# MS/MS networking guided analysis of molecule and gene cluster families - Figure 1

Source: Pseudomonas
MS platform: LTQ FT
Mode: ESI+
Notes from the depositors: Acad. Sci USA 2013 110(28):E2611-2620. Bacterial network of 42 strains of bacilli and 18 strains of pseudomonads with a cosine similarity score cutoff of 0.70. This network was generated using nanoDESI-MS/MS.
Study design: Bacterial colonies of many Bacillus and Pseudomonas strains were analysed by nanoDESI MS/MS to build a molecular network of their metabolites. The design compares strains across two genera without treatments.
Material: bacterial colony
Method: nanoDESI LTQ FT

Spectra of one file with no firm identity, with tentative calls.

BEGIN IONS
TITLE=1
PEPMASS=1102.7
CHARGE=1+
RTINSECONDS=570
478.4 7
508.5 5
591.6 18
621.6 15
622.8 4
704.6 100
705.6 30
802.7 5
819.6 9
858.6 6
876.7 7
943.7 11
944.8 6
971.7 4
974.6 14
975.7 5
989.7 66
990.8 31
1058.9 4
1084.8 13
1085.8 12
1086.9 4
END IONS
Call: Best ion formula, uncertain: C56H100N3O18+. This spectrum alone may not be enough to confirm it.

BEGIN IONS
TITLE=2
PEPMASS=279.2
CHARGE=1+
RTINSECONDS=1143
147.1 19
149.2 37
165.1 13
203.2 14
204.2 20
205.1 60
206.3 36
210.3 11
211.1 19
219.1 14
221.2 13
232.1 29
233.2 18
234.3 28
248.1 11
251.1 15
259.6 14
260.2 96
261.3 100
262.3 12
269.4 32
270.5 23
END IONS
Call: Best ion formula, uncertain: C16H23O4+. This spectrum alone may not be enough to confirm it.

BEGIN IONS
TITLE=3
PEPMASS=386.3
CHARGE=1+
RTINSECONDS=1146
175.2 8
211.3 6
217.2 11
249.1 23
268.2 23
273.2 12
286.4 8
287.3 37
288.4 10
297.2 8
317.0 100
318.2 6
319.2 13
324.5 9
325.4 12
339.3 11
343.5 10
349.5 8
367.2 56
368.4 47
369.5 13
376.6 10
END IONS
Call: Best ion formula, uncertain: C22H44NO4+. This spectrum alone may not be enough to confirm it.
